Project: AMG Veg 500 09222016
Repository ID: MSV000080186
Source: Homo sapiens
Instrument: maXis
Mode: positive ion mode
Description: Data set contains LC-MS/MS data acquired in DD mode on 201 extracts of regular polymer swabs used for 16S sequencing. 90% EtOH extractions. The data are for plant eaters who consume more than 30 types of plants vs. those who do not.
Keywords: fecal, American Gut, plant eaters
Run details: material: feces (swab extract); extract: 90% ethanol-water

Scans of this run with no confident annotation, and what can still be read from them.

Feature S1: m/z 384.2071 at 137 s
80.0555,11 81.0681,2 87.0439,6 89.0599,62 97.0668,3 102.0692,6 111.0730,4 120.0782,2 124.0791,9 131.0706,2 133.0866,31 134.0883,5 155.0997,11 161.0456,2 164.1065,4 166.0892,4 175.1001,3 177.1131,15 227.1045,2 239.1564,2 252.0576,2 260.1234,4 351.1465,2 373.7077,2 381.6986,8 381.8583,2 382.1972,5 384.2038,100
Fragments with one fitting formula: 164.1065 C10H14NO+, 89.0599 C4H9O2+, 87.0439 C4H7O2+. No confident formula. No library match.

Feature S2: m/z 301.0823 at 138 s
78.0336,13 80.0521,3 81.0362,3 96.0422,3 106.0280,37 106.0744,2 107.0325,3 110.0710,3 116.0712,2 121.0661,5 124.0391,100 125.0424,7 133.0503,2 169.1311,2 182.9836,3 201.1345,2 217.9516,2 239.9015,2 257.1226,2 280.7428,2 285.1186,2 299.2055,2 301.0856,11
Fragments with one fitting formula: 124.0391 C6H6NO2+, 78.0336 C5H4N+. No confident formula. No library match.

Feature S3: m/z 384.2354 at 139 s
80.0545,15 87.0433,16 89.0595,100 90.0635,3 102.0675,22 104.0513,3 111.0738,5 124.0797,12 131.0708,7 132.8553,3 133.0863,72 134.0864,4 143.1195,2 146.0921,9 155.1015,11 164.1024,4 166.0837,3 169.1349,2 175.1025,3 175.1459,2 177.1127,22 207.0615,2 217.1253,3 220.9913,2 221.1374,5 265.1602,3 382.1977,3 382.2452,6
Fragments with one fitting formula: 146.0921 C5H12N3O2+, 133.0863 C6H13O3+, 89.0595 C4H9O2+, 87.0433 C4H7O2+. No confident formula. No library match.

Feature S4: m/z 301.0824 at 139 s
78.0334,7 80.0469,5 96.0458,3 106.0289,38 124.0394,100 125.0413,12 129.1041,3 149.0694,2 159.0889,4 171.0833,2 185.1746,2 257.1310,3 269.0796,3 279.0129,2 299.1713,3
Fragments with one fitting formula: 124.0394 C6H6NO2+, 78.0334 C5H4N+. Tentative formulas, best first: C10H18N2NaO5S+ (64% of fragment height). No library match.

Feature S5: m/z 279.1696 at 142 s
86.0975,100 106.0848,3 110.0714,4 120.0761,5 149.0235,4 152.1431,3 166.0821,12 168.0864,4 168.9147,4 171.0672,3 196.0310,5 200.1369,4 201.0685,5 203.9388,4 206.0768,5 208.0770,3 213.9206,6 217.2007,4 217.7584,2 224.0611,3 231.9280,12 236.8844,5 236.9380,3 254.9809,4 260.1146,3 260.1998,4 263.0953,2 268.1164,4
Likely formula C15H22N2O3 ([M+H]+, ion C15H23N2O3+).

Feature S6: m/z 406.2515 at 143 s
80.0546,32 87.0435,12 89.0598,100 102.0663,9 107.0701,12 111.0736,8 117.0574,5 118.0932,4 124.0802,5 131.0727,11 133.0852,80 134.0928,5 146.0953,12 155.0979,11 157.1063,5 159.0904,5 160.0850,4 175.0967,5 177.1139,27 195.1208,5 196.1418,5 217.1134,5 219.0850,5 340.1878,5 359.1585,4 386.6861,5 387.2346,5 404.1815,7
Fragments with one fitting formula: 107.0701 C4H11O3+, 102.0663 C3H8N3O+, 89.0598 C4H9O2+, 87.0435 C4H7O2+. No confident formula. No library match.

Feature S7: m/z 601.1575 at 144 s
78.0343,10[C5H4N+] 89.0614,5 96.0456,2 106.0285,49[C6H4NO+] 107.0331,2 109.0282,3[C6H5O2+] 124.0390,45[C6H6NO2+] 125.0412,4 133.0876,3 156.0822,2 177.1126,2 188.1056,2 250.0731,2 299.1656,2 355.0911,7[C18H15N2O6+] 377.0302,2 404.2027,2 419.1432,2 430.2232,2 463.7104,2 478.1235,54[C24H20N3O8+] 479.1248,17 480.1270,3 481.1357,2 496.1278,3 583.1448,2 599.2380,2 601.1583,100[C30H25N4O10+ (precursor)]
Likely Nicofuranose, O=C(OCC1OC(O)(COC(=O)c2cccnc2)C(OC(=O)c2cccnc2)C1OC(=O)c1cccnc1)c1cccnc1 or a close isomer (C30H24N4O10, [M+H]+).
Ranked candidates for C30H24N4O10 [M+H]+: Nicofuranose, O=C(OCC1OC(O)(COC(=O)c2cccnc2)C(OC(=O)c2cccnc2)C1OC(=O)c1cccnc1)c1cccnc1 0.37 | O=C(OC1C(O)C(O)C(OC(=O)c2cccnc2)C(OC(=O)c2cccnc2)C1OC(=O)c1cccnc1)c1cccnc1 0.08 | O=C(OCC1OC(OC(=O)c2cccnc2)C(OC(=O)c2cccnc2)C(OC(=O)c2cccnc2)C1O)c1cccnc1 (in silico) 0.03 | O=C(OCC1OC(OC(=O)c2cccnc2)C(O)C(OC(=O)c2cccnc2)C1OC(=O)c1cccnc1)c1cccnc1 (in silico) 0.03 | something else 0.49

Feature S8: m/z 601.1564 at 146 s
78.0333,14[C5H4N+] 80.0475,2 89.0583,2 106.0283,65[C6H4NO+] 107.0323,4 124.0388,87[C6H6NO2+] 125.0432,7 157.0903,2 177.1130,2 229.0622,5 232.0609,4[C12H10NO4+] 305.1637,2 349.1844,2 355.0948,14[C23H15O4+] 478.1222,54[C24H20N3O8+] 479.1272,14 480.1260,2 496.1307,3 560.3181,2 599.2687,2 601.1570,100[C30H25N4O10+ (precursor)]
Likely Nicofuranose, O=C(OCC1OC(O)(COC(=O)c2cccnc2)C(OC(=O)c2cccnc2)C1OC(=O)c1cccnc1)c1cccnc1 or a close isomer (C30H24N4O10, [M+H]+).
Ranked candidates for C30H24N4O10 [M+H]+: Nicofuranose, O=C(OCC1OC(O)(COC(=O)c2cccnc2)C(OC(=O)c2cccnc2)C1OC(=O)c1cccnc1)c1cccnc1 0.37 | O=C(OC1C(O)C(O)C(OC(=O)c2cccnc2)C(OC(=O)c2cccnc2)C1OC(=O)c1cccnc1)c1cccnc1 0.08 | O=C(OCC1OC(OC(=O)c2cccnc2)C(OC(=O)c2cccnc2)C(OC(=O)c2cccnc2)C1O)c1cccnc1 (in silico) 0.03 | O=C(OCC1OC(OC(=O)c2cccnc2)C(O)C(OC(=O)c2cccnc2)C1OC(=O)c1cccnc1)c1cccnc1 (in silico) 0.03 | something else 0.49

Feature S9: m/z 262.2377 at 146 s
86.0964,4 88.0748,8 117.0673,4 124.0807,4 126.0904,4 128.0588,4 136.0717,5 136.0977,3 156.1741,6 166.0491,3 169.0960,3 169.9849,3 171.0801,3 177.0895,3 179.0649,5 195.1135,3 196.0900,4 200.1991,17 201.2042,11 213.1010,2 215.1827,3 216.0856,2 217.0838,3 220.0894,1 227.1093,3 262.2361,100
Composition C14H32NO3+; not identified further. A better scan would help confirm this.

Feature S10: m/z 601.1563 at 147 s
78.0343,12[C5H4N+] 79.0371,2 80.0499,4[C5H6N+] 81.0333,2 89.0597,4[C4H9O2+] 106.0287,67[C6H4NO+] 107.0323,2 109.0278,4[C6H5O2+] 124.0391,68[C6H6NO2+] 125.0429,4 185.0695,5 229.0632,2 232.0605,4[C12H10NO4+] 355.0900,9[C15H17NO9+•] 437.2335,1 478.1220,53[C24H20N3O8+] 479.1251,13 480.1253,2 481.2566,1 583.1422,1 598.3099,2 599.2785,2 601.1577,100[C30H25N4O10+ (precursor)]
Likely Nicofuranose, O=C(OCC1OC(O)(COC(=O)c2cccnc2)C(OC(=O)c2cccnc2)C1OC(=O)c1cccnc1)c1cccnc1 or a close isomer (C30H24N4O10, [M+H]+). Likely class: Carboxylic acids and derivatives.
Ranked candidates for C30H24N4O10 [M+H]+: Nicofuranose, O=C(OCC1OC(O)(COC(=O)c2cccnc2)C(OC(=O)c2cccnc2)C1OC(=O)c1cccnc1)c1cccnc1 0.37 | O=C(OC1C(O)C(O)C(OC(=O)c2cccnc2)C(OC(=O)c2cccnc2)C1OC(=O)c1cccnc1)c1cccnc1 0.08 | O=C(OCC1OC(OC(=O)c2cccnc2)C(OC(=O)c2cccnc2)C(OC(=O)c2cccnc2)C1O)c1cccnc1 (in silico) 0.03 | O=C(OCC1OC(OC(=O)c2cccnc2)C(O)C(OC(=O)c2cccnc2)C1OC(=O)c1cccnc1)c1cccnc1 (in silico) 0.03 | something else 0.49

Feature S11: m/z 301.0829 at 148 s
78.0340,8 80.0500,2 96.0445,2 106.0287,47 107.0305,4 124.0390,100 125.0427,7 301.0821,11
Fragments with one fitting formula: 124.0390 C6H6NO2+, 78.0340 C5H4N+. No confident formula. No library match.

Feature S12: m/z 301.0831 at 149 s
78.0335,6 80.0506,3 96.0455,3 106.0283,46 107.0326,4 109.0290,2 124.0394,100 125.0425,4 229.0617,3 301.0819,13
Fragments with one fitting formula: 124.0394 C6H6NO2+, 78.0335 C5H4N+. No confident formula. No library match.

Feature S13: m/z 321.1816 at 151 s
86.0977,7 108.0809,25[C7H10N+] 124.0397,4[C6H6NO2+] 126.0908,33[C7H12NO+] 134.0632,4 134.0969,4[C9H12N+] 136.0758,32[C8H10NO+] 148.0753,10[C9H10NO+] 150.0918,50[C9H12NO+] 166.0872,24 168.1020,100[C9H14NO2+] 169.1057,6 178.0860,36[C10H12NO2+] 194.0800,6[C10H12NO3+] 194.1146,8 195.0869,4 196.0972,31[C10H14NO3+] 206.1017,5 274.1638,5 275.1779,33 276.1770,15 285.1516,5 293.1851,39[C16H25N2O3+ loss of CO] 301.0792,4 303.1706,53[C17H23N2O3+ loss of H2O] 304.1787,13[C17H24N2O3+•] 319.1580,5 321.1805,30[C17H25N2O4+ (precursor)]
Likely formula C17H24N2O4 ([M+H]+, ion C17H25N2O4+).

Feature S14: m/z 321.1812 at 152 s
83.0846,8[C6H11+] 106.0286,6[C6H4NO+] 108.0805,32[C7H10N+] 124.0373,12 126.0911,40[C7H12NO+] 134.0962,10[C9H12N+] 136.0754,41[C8H10NO+] 148.0764,13 150.0916,55[C9H12NO+] 151.0967,6 166.0851,12[C9H12NO2+] 168.1016,100[C9H14NO2+] 169.1052,7 178.0865,52[C10H12NO2+] 194.0792,12 194.1222,5 196.0961,59[C10H14NO3+] 197.0986,7 233.1637,7[C14H21N2O+ loss of C3H4O3] 261.1613,10 275.1756,40[C16H23N2O2+ loss of CH2O2] 285.1558,5 293.1878,38 294.1909,6 301.0835,6 303.1702,81[C17H23N2O3+ loss of H2O] 304.1732,13 321.1813,48[C17H25N2O4+ (precursor)]
Likely formula C17H24N2O4 ([M+H]+, ion C17H25N2O4+).

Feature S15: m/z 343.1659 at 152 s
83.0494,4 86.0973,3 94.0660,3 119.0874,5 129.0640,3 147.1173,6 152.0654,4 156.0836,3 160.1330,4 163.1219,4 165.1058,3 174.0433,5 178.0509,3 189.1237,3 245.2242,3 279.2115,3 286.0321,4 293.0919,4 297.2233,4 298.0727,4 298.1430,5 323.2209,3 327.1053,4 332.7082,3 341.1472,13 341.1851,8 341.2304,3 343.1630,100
Fragments with one fitting formula: 160.1330 C8H18NO2+, 83.0494 C5H7O+. No confident formula. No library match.

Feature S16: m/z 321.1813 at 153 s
83.0859,17[C6H11+] 84.0891,4 106.0270,7 108.0805,56[C7H10N+] 109.0845,5 124.0398,18[C6H6NO2+] 124.0753,6[C7H10NO+] 126.0921,39 136.0751,71[C8H10NO+] 137.0777,5 148.0751,12[C9H10NO+] 149.0822,5 150.0919,64[C9H12NO+] 151.0964,5 166.0863,7[C9H12NO2+] 168.1012,100[C9H14NO2+] 169.1058,10 178.0858,59[C10H12NO2+] 196.0969,50[C10H14NO3+] 233.1640,7[C14H21N2O+ loss of C3H4O3] 261.1653,4 275.1757,28[C16H23N2O2+ loss of CH2O2] 293.1859,31[C16H25N2O3+ loss of CO] 294.1929,11 301.0830,12 303.1703,51[C17H23N2O3+ loss of H2O] 304.1736,7 321.1824,36[C17H25N2O4+ (precursor)]
Likely formula C17H24N2O4 ([M+H]+, ion C17H25N2O4+).

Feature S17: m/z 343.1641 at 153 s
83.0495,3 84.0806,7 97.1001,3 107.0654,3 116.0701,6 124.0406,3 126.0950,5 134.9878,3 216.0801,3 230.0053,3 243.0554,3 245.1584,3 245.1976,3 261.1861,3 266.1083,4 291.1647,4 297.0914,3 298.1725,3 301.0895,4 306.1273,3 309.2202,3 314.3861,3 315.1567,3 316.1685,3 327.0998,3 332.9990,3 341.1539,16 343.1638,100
Composition C17H24N2NaO4+; not identified further. Another ion of the same compound would help confirm this.

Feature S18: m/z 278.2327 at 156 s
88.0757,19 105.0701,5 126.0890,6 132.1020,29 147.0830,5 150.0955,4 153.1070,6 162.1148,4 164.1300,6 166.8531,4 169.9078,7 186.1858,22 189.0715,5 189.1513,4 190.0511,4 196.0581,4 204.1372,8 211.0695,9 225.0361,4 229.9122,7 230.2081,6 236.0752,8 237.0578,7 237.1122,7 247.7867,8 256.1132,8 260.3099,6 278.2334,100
Ion formula probably C14H32NO4+.

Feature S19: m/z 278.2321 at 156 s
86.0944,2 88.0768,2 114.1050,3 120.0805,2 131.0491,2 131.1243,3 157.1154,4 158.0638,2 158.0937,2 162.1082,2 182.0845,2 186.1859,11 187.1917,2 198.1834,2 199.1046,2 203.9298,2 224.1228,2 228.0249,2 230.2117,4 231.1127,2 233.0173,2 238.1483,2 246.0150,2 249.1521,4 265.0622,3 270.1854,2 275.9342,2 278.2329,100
Ion formula probably C14H32NO4+. A better scan would help confirm this.
